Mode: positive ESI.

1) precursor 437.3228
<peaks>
98.9840 54
111.1152 2
115.0780 3
116.9919 5
118.0661 3
123.1126 3
135.1153 2
173.0109 3
191.1865 2
195.1361 3 (C10H20NaO2+)
317.2744 2
340.1497 3
341.1080 3
372.3197 2
399.3311 2
402.7967 1
421.0653 2
435.2169 2
435.3155 3
435.3582 2
437.3198 100 (C24H46NaO5+ (precursor))
</peaks>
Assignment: Best ion formula, uncertain: C24H46NaO5+. This ion alone may not settle the call. RT 7.7 min.

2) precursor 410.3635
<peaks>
81.0722 2
83.0848 2
85.1016 2
107.0851 2
139.0734 2
154.1221 100 (C9H16NO+)
155.1228 11
156.1233 2
159.0794 2
163.0746 2
170.1036 2
173.1313 2
191.1090 4
193.1312 3
201.1303 2
223.1331 2
235.1641 2
263.8632 2
265.1775 2
366.3828 2
395.3037 2
410.3620 29 (C25H48NO3+ (precursor))
</peaks>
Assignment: C25H48NO3+; most likely C25H47NO3 as [M+H]+. No structure assigned. A better scan would help confirm this. RT 7.8 min.
Chance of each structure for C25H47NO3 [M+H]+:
- CCCCCCCCCCCCCCCC(=O)NCC1(CC(=O)O)CCCCC1 (in silico) 0.19
- not listed 0.81

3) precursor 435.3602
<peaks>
98.9843 100 (H4O4P+)
102.0623 7
109.0992 7
147.0548 6
163.0966 6
197.0125 8
212.9957 4
255.2295 5
267.1760 11
298.8108 5
303.1266 4
395.2897 5
409.1157 4
433.3101 4
</peaks>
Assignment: [M+H]+ of C24H51O4P; a weak lead is Tris(2-ethylhexyl)phosphate, CCCCC(CC)COP(=O)(OCC(CC)CCCC)OCC(CC)CCCC or something close to it. RT 7.8 min.
Chance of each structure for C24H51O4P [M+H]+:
- Tris(2-ethylhexyl)phosphate, CCCCC(CC)COP(=O)(OCC(CC)CCCC)OCC(CC)CCCC 0.39
- didodecyl hydrogen phosphate, CCCCCCCCCCCCOP(=O)(O)OCCCCCCCCCCCC 0.07
- trioctyl phosphate, CCCCCCCCOP(=O)(OCCCCCCCC)OCCCCCCCC 0.05
- not listed 0.49

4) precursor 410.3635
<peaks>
93.0691 3
99.1196 2
109.1022 2
137.1387 4
138.9819 2
154.1221 100 (C9H16NO+)
155.1221 6
156.1503 3
163.0751 3
165.0938 2
172.1340 5 (C9H18NO2+)
175.1210 3
192.1076 3
195.1038 3
237.1502 2
279.1920 2
293.2120 4
295.1740 2
302.1382 3
372.0642 2
391.3176 2
410.3620 12 (C25H48NO3+ (precursor))
</peaks>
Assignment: C25H48NO3+; most likely C25H47NO3 as [M+H]+. No structure assigned. A better scan would help confirm this. RT 7.9 min.
Chance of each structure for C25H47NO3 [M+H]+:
- CCCCCCCCCCCCCCCC(=O)NCC1(CC(=O)O)CCCCC1 (in silico) 0.19
- not listed 0.81

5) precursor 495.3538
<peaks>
87.0465 3
89.0583 26
95.0857 3
109.1009 3
131.0684 5
133.0849 33
134.0868 5
171.1393 8
177.1115 18
199.1678 3
219.1187 3
221.1337 5
227.1974 8
265.1631 3
267.2702 8
297.2909 2
298.2787 3
311.2947 100 (C20H39O2+)
312.2985 20
313.2994 4
328.1717 2
492.5741 2
</peaks>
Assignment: Best ion formula, uncertain: C24H52N2O6P+. A better scan would help confirm this. RT 7.9 min.

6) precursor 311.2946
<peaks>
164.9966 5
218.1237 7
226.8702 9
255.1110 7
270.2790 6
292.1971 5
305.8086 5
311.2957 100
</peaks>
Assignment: C20H39O2+; most likely C20H38O2 as [M+H]+. No structure assigned. RT 7.9 min.

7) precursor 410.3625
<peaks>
85.1007 4 (C6H13+)
119.0853 4 (C9H11+)
154.1214 100 (C9H16NO+)
155.1286 12
177.0914 4
181.0914 6
182.0986 3
228.1945 4 (C13H26NO2+)
307.2289 3
344.0025 4
392.3932 4
406.1196 5
408.2572 4
408.3787 3
410.3617 15 (C25H48NO3+ (precursor))
</peaks>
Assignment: Best ion formula, uncertain: C25H48NO3+. RT 7.9 min.

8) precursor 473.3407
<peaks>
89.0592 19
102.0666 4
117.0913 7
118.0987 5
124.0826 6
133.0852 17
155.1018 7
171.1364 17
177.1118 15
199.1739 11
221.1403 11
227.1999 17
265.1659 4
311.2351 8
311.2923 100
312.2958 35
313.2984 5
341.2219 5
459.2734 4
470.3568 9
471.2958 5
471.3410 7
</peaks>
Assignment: Small ions: 117.0913 C6H13O2+, 89.0592 C4H9O2+. RT 7.9 min.

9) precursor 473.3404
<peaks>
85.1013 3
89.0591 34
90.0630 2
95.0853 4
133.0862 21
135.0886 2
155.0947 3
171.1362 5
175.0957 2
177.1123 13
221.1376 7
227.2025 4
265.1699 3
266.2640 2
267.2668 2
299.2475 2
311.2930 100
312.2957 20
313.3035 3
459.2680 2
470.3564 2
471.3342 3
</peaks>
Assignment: Small ions: 133.0862 C6H13O3+, 89.0591 C4H9O2+. RT 7.9 min.

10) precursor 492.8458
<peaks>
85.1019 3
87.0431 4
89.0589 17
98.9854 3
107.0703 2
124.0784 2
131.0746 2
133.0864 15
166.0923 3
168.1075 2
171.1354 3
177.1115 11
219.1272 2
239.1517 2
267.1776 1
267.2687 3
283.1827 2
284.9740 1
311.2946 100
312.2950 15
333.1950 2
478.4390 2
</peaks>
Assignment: Small ions: 133.0864 C6H13O3+, 89.0589 C4H9O2+. RT 7.9 min.

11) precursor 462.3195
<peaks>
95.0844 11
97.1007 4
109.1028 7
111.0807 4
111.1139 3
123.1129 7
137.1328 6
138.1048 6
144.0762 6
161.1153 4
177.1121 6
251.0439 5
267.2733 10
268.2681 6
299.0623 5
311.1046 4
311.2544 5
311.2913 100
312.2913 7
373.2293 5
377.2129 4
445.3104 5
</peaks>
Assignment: Best ion formula, uncertain: C27H44NO5+. A better scan would help confirm this. Some main peaks are unassigned, so the spectrum may be mixed. RT 7.9 min.

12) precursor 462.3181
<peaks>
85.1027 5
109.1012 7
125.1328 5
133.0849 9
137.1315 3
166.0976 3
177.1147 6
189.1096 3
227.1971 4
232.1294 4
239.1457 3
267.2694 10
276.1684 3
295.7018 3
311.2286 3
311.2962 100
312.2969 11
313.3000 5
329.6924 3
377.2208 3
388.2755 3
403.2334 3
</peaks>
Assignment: Best ion formula, uncertain: C27H44NO5+. A better scan would help confirm this. RT 7.9 min.

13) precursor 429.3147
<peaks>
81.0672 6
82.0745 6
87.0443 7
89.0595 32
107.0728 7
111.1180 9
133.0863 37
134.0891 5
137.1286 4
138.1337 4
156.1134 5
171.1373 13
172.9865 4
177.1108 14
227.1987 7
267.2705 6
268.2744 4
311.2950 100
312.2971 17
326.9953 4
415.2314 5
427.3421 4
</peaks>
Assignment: Small ions: 133.0863 C6H13O3+, 89.0595 C4H9O2+, 87.0443 C4H7O2+. RT 7.9 min.

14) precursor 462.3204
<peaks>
85.1026 7
89.0599 21
90.0593 6
133.0791 6
154.9936 5
161.1317 5 (C12H17+)
166.0883 4
167.0930 5
177.1090 7
179.1372 6
188.1051 8
195.1178 5
197.0572 6
207.1716 5
221.1541 6 (C14H21O2+)
267.2662 15 (C18H35O+)
283.2646 15
309.2855 6
311.2924 100 (C20H39O2+)
312.3018 24
337.2573 5
405.3074 6
</peaks>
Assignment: Best ion formula, uncertain: C27H44NO5+. RT 7.9 min.

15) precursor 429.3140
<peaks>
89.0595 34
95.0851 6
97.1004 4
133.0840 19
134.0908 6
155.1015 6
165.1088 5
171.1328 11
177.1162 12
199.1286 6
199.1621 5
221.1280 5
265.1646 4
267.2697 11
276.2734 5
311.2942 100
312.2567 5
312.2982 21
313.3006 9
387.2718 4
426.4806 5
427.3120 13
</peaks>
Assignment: Small ions: 95.0851 C7H11+, 89.0595 C4H9O2+. RT 8.0 min.

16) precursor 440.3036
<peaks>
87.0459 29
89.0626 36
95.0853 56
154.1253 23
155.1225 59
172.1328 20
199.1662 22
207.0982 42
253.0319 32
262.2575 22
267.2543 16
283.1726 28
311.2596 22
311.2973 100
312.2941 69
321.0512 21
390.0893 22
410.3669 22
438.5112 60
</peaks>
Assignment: Neutral losses: C5H7NO3 to 311.2596. Small ions: 95.0853 C7H11+. RT 8.0 min.

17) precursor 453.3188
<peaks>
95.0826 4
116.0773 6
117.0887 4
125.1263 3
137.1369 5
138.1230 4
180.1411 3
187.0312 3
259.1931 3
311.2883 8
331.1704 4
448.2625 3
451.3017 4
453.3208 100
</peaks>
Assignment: Best ion formula, uncertain: C24H46NaO6+. RT 8.0 min.

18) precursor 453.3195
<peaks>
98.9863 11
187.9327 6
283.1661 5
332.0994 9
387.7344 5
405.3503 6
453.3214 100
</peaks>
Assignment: Best ion formula, uncertain: C26H45O6+. A better scan would help confirm this. RT 8.0 min.

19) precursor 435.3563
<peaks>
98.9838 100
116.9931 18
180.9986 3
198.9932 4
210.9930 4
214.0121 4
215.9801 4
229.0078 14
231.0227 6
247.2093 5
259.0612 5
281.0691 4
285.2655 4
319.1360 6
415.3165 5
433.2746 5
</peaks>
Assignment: [M+Na]+ of C24H48N2O3; a weak lead is 2-amino-6-(octadecanoylamino)hexanoic acid, CCCCCCCCCCCCCCCCCC(=O)NCCCCC(N)C(=O)O or something close to it. RT 8.1 min.
Chance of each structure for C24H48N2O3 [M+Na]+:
- 2-amino-6-(octadecanoylamino)hexanoic acid, CCCCCCCCCCCCCCCCCC(=O)NCCCCC(N)C(=O)O 0.66
- not listed 0.34

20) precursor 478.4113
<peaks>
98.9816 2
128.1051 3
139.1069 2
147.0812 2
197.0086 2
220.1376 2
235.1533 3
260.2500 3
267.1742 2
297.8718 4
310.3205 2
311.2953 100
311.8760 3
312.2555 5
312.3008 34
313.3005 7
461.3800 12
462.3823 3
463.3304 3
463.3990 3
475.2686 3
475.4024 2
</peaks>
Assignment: Composition C26H56NO6+; not identified further. Some main peaks are unassigned, so the spectrum may be mixed. RT 8.1 min.

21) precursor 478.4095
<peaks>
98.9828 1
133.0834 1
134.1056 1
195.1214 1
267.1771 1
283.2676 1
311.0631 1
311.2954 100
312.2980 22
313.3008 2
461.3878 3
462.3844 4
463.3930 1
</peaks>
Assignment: Composition C26H56NO6+; not identified further. Some main peaks are unassigned, so the spectrum may be mixed. RT 8.1 min.

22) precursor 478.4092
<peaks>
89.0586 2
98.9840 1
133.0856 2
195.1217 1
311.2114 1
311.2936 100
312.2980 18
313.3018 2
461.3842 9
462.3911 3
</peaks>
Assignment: Composition C26H56NO6+; not identified further. Some main peaks are unassigned, so the spectrum may be mixed. RT 8.2 min.

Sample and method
Source: Homo sapiens
MS platform: maXis
Study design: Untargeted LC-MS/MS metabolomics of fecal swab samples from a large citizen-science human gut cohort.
Clinical group: unhealthy (not otherwise specified)
Material: feces
Extract: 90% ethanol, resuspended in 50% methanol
Study: AmericanGut3K dataset
Tags: Fecal
